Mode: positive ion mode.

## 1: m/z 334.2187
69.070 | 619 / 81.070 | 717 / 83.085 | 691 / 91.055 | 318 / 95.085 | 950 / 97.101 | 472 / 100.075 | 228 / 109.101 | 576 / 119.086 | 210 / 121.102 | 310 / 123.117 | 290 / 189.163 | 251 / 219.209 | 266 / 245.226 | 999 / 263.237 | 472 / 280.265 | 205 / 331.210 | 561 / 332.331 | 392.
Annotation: Low-mass fragments fit 123.117 C9H15+, 109.101 C8H13+, 97.101 C7H13+, 95.085 C7H11+, 83.085 C6H11+, 81.070 C6H9+, 69.070 C5H9+. Retention 2391 s.

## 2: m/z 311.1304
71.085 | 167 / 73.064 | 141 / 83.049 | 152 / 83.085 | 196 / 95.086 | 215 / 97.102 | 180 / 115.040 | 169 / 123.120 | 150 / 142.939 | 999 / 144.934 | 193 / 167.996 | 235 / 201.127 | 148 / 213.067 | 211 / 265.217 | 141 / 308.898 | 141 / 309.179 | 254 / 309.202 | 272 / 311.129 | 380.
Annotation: Low-mass fragments fit 115.040 C5H7O3+, 95.086 C7H11+, 83.085 C6H11+, 83.049 C5H7O+, 71.085 C5H11+. Retention 2371 s.

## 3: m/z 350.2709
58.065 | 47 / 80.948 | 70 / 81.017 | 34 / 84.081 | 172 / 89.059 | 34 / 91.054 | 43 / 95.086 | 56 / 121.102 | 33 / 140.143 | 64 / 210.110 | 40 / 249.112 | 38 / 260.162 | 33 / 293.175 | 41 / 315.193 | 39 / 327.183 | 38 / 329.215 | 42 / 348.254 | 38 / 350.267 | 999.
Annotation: Low-mass fragments fit 140.143 C9H18N+, 95.086 C7H11+, 91.054 C7H7+, 89.059 C4H9O2+, 84.081 C5H10N+, 58.065 C3H8N+. Often a marker: 91.054 (benzyl or tropylium), 89.059 (polyethylene glycol unit), 84.081 (lysine or pipecolate immonium); isomers are possible. Retention 2344 s.

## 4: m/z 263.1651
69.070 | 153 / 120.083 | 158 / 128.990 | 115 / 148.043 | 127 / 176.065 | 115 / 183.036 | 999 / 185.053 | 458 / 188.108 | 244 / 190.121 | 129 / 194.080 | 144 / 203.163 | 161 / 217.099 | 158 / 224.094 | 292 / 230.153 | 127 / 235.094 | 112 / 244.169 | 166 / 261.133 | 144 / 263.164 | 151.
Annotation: Low-mass fragments fit 69.070 C5H9+. Retention 2350 s.

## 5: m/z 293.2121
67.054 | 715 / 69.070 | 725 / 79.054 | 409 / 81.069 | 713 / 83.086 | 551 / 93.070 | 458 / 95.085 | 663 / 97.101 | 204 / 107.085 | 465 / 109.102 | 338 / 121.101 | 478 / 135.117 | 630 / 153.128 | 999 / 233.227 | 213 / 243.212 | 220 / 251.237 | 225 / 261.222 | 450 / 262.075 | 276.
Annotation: Low-mass fragments fit 153.128 C10H17O+, 135.117 C10H15+, 121.101 C9H13+, 109.102 C8H13+, 107.085 C8H11+, 97.101 C7H13+, 95.085 C7H11+, 93.070 C7H9+, 83.086 C6H11+, 81.069 C6H9+, 79.054 C6H7+, 69.070 C5H9+, 67.054 C5H7+. Retention 2392 s.

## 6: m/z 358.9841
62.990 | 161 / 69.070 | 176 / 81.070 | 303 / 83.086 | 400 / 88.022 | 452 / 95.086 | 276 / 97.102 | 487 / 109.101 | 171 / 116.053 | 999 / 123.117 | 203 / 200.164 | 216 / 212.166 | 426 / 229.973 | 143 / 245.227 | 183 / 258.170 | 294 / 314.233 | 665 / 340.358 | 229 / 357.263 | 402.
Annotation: Low-mass fragments fit 123.117 C9H15+, 109.101 C8H13+, 95.086 C7H11+, 83.086 C6H11+, 81.070 C6H9+, 69.070 C5H9+. Retention 2350 s.

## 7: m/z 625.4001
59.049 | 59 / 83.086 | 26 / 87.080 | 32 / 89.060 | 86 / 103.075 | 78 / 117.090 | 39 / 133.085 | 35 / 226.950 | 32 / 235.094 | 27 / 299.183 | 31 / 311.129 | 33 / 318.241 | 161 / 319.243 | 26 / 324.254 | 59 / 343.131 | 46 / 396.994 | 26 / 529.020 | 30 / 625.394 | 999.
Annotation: Low-mass fragments fit 89.060 C4H9O2+, 87.080 C5H11O+, 83.086 C6H11+, 59.049 C3H7O+. Often a marker: 89.060 (polyethylene glycol unit); isomers are possible. Retention 2353 s.

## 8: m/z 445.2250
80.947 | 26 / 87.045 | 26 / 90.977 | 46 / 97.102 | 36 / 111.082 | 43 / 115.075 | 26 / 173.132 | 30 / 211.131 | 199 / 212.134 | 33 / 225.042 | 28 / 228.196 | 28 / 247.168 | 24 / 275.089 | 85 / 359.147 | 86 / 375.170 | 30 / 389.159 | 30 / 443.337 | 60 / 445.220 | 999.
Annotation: Neutral losses: C4H8 to 389.159. Low-mass fragments fit 173.132 C13H17+, 97.102 C7H13+, 87.045 C4H7O2+. Retention 2358 s.

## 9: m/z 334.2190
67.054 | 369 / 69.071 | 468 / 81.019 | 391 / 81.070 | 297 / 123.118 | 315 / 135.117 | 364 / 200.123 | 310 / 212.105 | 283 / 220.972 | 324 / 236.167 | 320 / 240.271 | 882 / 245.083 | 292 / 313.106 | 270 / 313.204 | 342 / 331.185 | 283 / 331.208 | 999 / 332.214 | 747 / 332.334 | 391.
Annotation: Low-mass fragments fit 135.117 C10H15+, 81.070 C6H9+, 67.054 C5H7+. Retention 2334 s.

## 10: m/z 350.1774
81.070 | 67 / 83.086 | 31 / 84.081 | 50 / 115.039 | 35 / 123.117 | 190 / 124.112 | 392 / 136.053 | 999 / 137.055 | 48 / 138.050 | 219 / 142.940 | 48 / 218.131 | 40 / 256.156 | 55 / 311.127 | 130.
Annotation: Formula candidates: C14H28N3O5S+, score 0.19. Low-mass fragments fit 124.112 C8H14N+, 123.117 C9H15+, 81.070 C6H9+. Retention 2378 s.

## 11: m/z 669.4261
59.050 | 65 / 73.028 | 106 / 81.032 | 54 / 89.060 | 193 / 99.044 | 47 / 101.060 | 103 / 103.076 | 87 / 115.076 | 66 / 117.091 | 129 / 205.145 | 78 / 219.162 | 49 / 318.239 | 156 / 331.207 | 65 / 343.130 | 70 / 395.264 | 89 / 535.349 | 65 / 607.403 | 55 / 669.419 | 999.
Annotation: Low-mass fragments fit 117.091 C6H13O2+, 115.076 C6H11O2+, 103.076 C5H11O2+, 101.060 C5H9O2+, 89.060 C4H9O2+, 73.028 C3H5O2+. Often a marker: 89.060 (polyethylene glycol unit); isomers are possible. Retention 2338 s.

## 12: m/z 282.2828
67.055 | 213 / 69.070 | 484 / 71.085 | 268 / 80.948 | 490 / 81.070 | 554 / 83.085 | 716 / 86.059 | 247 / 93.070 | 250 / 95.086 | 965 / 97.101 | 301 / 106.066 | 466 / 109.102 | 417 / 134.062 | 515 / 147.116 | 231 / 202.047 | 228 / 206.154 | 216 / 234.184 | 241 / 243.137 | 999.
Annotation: Best ion formula, uncertain: C18H36NO+. Retention 2364 s.

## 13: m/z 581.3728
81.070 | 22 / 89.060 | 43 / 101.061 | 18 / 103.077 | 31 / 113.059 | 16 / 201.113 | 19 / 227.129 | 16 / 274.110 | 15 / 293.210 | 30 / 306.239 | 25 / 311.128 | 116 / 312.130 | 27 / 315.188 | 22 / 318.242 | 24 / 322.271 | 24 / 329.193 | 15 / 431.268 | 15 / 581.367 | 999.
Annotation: Low-mass fragments fit 89.060 C4H9O2+, 81.070 C6H9+. Often a marker: 89.060 (polyethylene glycol unit); isomers are possible. Retention 2366 s.

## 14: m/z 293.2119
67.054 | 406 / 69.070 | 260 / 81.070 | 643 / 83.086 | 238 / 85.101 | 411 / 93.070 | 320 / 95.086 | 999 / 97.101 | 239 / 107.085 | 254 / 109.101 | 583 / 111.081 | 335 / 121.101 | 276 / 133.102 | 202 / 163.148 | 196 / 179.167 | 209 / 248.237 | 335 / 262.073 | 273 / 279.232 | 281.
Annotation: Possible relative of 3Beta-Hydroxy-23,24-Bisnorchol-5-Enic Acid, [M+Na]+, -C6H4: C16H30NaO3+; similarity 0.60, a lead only. Low-mass fragments fit 163.148 C12H19+, 133.102 C10H13+, 121.101 C9H13+, 109.101 C8H13+, 107.085 C8H11+, 97.101 C7H13+, 95.086 C7H11+, 93.070 C7H9+, 85.101 C6H13+, 83.086 C6H11+, 81.070 C6H9+, 69.070 C5H9+, 67.054 C5H7+. Retention 2344 s.

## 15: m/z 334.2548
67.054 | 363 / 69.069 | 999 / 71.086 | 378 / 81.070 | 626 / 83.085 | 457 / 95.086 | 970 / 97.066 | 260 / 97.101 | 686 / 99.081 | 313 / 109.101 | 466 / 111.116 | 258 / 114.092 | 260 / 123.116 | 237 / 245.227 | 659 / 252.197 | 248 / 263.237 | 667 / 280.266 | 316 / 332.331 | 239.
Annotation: Low-mass fragments fit 111.116 C8H15+, 109.101 C8H13+, 99.081 C6H11O+, 97.101 C7H13+, 95.086 C7H11+, 83.085 C6H11+, 81.070 C6H9+, 71.086 C5H11+, 69.069 C5H9+, 67.054 C5H7+. Retention 2391 s.

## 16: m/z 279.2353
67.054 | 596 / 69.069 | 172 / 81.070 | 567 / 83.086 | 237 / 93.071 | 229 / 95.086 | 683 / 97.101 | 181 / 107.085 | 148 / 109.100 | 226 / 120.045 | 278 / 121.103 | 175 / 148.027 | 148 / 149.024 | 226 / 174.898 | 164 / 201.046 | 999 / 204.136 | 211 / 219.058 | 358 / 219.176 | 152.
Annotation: Composition C18H31O2+; not identified further. Retention 2337 s.

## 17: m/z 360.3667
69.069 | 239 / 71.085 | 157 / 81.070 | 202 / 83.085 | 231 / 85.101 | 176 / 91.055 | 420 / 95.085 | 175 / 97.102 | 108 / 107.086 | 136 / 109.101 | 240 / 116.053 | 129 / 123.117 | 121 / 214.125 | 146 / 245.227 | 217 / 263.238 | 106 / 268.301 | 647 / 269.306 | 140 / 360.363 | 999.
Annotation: Formula candidates: C25H46N+, score 0.69. If C25H46N+: main product ions: 268.301 C18H38N+, 245.227 C18H29+, 123.117 C9H15+, 109.101 C8H13+, 107.086 C8H11+, 97.102 C7H13+, 95.085 C7H11+, 91.055 C7H7+, 85.101 C6H13+, 83.085 C6H11+, 81.070 C6H9+, 71.085 C5H11+, 69.069 C5H9+. Retention 2384 s.

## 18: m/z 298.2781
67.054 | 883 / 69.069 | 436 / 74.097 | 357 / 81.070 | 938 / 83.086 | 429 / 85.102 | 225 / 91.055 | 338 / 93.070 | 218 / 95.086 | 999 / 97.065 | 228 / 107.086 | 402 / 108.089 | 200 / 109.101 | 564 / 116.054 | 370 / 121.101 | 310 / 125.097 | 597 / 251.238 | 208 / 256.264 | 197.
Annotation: Best ion formula, uncertain: C18H36NO2+. Retention 2348 s.
Peaks: 67.054: C5H7+ | 69.069: C5H9+ | 74.097: C4H12N+ | 81.070: C6H9+ | 83.086: C6H11+ | 85.102: C6H13+ | 91.055: C7H7+ | 93.070: C7H9+ | 95.086: C7H11+ | 97.065: C6H9O+ | 107.086: C8H11+ | 109.101: C8H13+ | 121.101: C9H13+ | 125.097: C8H13O+ | 251.238: C17H31O+ loss of CH5NO | 256.264: C16H34NO+ loss of C2H2O

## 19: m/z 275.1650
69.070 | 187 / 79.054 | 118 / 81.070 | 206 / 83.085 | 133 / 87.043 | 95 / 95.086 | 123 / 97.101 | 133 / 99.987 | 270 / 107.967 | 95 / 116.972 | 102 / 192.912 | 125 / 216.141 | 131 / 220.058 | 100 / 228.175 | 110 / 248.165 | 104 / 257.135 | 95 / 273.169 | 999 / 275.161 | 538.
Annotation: Low-mass fragments fit 97.101 C7H13+, 95.086 C7H11+, 83.085 C6H11+, 81.070 C6H9+, 79.054 C6H7+, 69.070 C5H9+. Retention 2381 s.

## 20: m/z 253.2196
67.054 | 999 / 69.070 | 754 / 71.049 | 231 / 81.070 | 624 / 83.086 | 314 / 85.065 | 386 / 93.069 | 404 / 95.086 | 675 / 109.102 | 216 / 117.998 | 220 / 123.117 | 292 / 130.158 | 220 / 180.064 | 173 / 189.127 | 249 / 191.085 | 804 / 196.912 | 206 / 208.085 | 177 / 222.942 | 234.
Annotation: Best ion formula, uncertain: C16H29O2+. Retention 2360 s.

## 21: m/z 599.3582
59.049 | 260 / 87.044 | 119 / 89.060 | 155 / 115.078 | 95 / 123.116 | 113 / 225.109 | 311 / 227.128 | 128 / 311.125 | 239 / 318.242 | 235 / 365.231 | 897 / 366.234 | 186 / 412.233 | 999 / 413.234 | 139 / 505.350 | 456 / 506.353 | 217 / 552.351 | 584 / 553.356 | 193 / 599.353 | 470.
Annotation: Low-mass fragments fit 89.060 C4H9O2+, 87.044 C4H7O2+, 59.049 C3H7O+. Often a marker: 89.060 (polyethylene glycol unit); isomers are possible. Retention 2385 s.

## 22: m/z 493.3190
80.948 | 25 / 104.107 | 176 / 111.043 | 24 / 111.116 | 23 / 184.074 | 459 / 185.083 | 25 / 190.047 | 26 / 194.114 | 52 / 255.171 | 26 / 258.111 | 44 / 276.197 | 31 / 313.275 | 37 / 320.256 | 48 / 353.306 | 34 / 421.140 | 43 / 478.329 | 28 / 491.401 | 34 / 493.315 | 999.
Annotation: Low-mass fragments fit 111.116 C8H15+, 104.107 C5H14NO+. Often a marker: 104.107 (choline); isomers are possible. Retention 2387 s.

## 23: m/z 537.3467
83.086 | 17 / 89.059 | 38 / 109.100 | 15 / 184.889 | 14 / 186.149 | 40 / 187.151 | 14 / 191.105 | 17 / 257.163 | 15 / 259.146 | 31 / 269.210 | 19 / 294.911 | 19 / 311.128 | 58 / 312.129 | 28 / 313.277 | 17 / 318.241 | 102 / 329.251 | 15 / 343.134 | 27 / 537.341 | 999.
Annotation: Low-mass fragments fit 89.059 C4H9O2+, 83.086 C6H11+. Often a marker: 89.059 (polyethylene glycol unit); isomers are possible. Retention 2378 s.

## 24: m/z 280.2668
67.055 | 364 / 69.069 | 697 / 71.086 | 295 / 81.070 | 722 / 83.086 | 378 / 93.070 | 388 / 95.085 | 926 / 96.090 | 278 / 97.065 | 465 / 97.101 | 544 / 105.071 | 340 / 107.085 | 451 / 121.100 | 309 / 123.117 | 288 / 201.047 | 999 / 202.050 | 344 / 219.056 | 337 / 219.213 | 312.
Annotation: Composition C18H34NO+; not identified further. Retention 2386 s.
Peaks: 67.055: C5H7+ | 69.069: C5H9+ | 71.086: C5H11+ | 81.070: C6H9+ | 83.086: C6H11+ | 93.070: C7H9+ | 95.085: C7H11+ | 97.065: C6H9O+ | 97.101: C7H13+ | 105.071: C8H9+ | 107.085: C8H11+ | 123.117: C9H15+

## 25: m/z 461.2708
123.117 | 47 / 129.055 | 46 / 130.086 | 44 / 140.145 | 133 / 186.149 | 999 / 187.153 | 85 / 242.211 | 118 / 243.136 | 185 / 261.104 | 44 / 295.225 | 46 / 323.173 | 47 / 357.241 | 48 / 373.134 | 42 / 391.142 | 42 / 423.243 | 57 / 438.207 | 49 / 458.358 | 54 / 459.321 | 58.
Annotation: No annotation. Retention 2348 s.

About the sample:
MS platform: maXis
Preparation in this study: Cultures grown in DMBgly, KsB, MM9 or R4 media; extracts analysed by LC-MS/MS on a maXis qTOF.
Sample: run type: medium control; medium: MM9
Study: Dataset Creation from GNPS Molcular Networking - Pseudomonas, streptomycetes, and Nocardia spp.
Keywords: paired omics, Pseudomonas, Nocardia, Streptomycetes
